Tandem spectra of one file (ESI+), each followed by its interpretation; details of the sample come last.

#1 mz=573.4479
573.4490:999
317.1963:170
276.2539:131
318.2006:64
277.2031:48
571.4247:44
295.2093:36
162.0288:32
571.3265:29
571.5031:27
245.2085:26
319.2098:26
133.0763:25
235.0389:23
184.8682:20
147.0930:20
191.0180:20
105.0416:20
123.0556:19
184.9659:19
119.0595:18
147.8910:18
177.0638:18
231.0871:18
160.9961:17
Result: Low-mass fragments fit 133.0763 C8H9N2+, 123.0556 C6H7N2O+, 119.0595 C7H7N2+. No formula scored well. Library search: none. tR 7.6 min.

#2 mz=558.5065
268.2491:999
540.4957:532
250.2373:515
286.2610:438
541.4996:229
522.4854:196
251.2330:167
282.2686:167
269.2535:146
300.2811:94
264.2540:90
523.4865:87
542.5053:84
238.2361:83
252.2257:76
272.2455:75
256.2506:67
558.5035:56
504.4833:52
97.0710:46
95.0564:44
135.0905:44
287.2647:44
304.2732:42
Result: Neutral losses: H2O to 540.4957, 2 H2O to 522.4854. No formula scored well. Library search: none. tR 7.3 min.

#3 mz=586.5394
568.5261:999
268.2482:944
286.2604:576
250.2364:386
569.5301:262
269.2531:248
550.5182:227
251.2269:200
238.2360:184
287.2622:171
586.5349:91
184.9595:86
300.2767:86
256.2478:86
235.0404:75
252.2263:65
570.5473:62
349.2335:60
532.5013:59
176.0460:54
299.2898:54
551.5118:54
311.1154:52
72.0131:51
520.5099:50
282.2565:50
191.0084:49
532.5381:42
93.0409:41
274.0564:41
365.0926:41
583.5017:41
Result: Best ion formula, uncertain: C35H72NO5+. Much of the strong signal is not assigned to this ion. tR 7.7 min.

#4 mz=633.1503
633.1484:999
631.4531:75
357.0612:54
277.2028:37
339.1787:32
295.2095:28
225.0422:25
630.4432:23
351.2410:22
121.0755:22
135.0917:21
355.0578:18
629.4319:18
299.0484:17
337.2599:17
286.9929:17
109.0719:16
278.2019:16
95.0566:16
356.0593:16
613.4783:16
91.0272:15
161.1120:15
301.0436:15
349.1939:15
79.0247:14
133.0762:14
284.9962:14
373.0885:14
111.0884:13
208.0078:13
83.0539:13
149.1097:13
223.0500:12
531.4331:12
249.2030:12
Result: Low-mass fragments fit 135.0917 C8H11N2+, 133.0762 C8H9N2+, 121.0755 C7H9N2+. No formula scored well. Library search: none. tR 6.6 min.

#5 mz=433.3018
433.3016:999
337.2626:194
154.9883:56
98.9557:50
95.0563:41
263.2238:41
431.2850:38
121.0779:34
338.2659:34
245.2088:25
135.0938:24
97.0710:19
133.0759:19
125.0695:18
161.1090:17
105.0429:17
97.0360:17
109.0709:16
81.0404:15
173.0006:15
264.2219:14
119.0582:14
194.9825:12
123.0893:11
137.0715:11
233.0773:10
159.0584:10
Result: Best ion formula, uncertain: C30H42P+. Possibly formed in the source. tR 6.5 min.

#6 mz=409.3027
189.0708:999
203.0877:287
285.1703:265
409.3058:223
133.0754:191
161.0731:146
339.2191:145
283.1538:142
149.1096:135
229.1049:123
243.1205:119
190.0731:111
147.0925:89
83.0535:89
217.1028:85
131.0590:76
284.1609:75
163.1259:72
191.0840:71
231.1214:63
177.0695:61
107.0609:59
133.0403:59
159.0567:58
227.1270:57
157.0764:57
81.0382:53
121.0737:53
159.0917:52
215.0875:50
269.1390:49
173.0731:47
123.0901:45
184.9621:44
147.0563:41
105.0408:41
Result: Low-mass fragments fit 159.0917 C10H11N2+, 157.0764 C10H9N2+, 133.0754 C8H9N2+. No formula scored well. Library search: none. tR 6.6 min.

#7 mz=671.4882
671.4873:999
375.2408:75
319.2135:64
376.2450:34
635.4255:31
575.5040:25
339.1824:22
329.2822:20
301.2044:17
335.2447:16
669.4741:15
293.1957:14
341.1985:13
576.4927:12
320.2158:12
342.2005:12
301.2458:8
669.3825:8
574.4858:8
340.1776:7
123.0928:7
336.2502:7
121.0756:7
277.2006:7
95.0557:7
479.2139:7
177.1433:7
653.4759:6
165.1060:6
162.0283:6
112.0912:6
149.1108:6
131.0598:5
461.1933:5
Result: Low-mass fragments fit 131.0598 C8H7N2+, 121.0756 C7H9N2+. No formula scored well. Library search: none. tR 6.5 min.

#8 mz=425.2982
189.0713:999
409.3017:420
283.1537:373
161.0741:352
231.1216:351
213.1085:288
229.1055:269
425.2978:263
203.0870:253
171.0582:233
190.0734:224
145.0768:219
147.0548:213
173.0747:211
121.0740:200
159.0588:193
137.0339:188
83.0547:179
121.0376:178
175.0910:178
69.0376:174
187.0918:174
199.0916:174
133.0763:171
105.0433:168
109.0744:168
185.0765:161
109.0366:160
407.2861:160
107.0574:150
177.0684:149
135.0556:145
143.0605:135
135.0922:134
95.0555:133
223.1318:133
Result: Neutral losses: H2O to 407.2861. Low-mass fragments fit 143.0605 C9H7N2+, 133.0763 C8H9N2+. No formula scored well. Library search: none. tR 6.2 min.

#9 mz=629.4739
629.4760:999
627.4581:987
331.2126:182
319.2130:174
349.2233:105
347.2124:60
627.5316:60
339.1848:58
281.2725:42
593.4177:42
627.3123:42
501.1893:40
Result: Tentative formulas, best first: C34H65N2O8+ (71% of fragment height). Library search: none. tR 7.2 min.

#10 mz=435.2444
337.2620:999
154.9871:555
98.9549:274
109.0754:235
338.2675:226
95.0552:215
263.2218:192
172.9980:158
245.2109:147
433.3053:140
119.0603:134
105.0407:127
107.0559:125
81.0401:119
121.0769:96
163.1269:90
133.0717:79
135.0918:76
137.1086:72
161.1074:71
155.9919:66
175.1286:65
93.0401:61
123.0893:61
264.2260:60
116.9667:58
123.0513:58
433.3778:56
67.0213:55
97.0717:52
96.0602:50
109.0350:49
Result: Low-mass fragments fit 161.1074 C10H13N2+, 135.0918 C8H11N2+, 119.0603 C7H7N2+, 109.0754 C6H9N2+. No formula scored well. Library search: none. tR 6.4 min.

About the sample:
Study organism: Several mushrooms species
MS platform: impact HD
Extract: methanol
Setting: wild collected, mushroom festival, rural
Material: mushroom fruiting body tissue
Title: Mount Pisgah Mushrooms 2019 Samples
